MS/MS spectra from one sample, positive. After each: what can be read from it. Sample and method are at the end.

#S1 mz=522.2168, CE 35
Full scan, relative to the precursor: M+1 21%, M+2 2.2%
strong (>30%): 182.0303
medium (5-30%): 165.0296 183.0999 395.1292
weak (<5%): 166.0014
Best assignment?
No confident formula. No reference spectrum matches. Elutes at 1074 s.

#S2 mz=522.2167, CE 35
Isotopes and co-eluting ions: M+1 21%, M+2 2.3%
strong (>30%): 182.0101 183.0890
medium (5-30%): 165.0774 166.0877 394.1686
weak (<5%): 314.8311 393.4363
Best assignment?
No confident formula. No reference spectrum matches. Elutes at 1085 s.

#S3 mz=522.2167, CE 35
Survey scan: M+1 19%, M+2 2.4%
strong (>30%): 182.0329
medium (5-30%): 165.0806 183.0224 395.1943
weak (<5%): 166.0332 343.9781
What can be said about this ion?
Ion formula probably C27H32N5O4S+. Elutes at 1086 s.
Peak formulas, by exact mass: 165.0806: C4H13N4OS+; 182.0329: C7H6N2O4+•

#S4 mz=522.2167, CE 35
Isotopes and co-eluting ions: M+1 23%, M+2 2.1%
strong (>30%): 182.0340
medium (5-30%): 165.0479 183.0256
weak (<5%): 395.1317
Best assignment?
No confident formula. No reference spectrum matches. Elutes at 1091 s.

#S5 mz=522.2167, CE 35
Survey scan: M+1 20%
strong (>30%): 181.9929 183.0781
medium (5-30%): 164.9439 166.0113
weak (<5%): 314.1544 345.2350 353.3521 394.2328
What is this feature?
Formula candidates: C18H42N3O8P2S+, score 0.20. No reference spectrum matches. Elutes at 1093 s.

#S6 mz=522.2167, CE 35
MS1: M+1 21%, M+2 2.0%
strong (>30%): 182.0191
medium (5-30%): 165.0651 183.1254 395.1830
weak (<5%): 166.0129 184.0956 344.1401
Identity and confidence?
No confident formula. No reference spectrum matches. Elutes at 1095 s.

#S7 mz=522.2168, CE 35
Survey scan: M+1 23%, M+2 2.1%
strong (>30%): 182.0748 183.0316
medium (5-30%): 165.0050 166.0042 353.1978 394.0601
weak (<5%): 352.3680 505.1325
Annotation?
No confident formula. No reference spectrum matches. Elutes at 1103 s.

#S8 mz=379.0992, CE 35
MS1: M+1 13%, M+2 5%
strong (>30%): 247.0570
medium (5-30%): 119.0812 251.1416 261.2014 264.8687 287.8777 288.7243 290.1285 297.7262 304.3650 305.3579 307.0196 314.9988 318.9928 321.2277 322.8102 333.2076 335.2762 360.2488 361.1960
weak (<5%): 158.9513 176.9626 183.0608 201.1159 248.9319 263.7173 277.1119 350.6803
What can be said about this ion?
Neutral losses: C5H8O4 to 247.0570. By mass alone: 119.0812 C4H11N2O2+. No confident formula. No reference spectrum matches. Elutes at 1108 s.

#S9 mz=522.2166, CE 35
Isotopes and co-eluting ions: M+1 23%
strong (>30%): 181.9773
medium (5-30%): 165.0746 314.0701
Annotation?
No confident formula. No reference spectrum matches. Elutes at 1137 s.

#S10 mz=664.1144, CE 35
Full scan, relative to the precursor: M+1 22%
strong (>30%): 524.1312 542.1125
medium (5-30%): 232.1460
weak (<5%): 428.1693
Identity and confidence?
Formula candidates: C28H26NO18+, score 0.64. Top candidate: [M+NH4]+ of C28H22O18. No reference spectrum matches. Elutes at 1220 s.

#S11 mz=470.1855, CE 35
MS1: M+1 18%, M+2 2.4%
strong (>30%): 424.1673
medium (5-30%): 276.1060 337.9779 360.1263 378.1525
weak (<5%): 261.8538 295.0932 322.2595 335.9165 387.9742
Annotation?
No confident formula. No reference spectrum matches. Elutes at 1281 s.

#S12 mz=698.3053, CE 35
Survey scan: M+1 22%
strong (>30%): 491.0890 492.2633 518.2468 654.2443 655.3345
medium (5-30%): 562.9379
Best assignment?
Formula candidates: C30H54NO13P2+, score 0.10. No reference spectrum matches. Elutes at 1300 s.

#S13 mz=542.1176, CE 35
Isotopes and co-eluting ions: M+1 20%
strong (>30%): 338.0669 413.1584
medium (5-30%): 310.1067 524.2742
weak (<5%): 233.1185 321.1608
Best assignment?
Formula candidates: C19H30NO13P2+, score 0.20; C24H26NNaO10P+, score 0.08. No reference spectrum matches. Elutes at 1402 s.

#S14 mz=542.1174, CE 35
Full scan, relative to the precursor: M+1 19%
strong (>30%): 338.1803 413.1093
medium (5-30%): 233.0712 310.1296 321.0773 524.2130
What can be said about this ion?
Formula candidates: C19H30NO13P2+, score 0.25. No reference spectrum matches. Elutes at 1404 s.

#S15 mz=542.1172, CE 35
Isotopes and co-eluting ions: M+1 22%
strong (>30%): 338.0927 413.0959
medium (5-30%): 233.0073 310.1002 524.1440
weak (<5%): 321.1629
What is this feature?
Formula candidates: C26H21N3NaO9+, score 0.36. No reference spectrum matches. Elutes at 1408 s.

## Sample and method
Listed for the study as a whole: Petroselinum crispum, blank sample
Acquired on: LTQ-FT (Thermo Fisher Scientific)
This injection: treatment: cultivation shelf grown, 34S labeled; cultivar: Paramount; tissue: root; organism: Petroselinum crispum
Project: LC-MS analysis of parsley
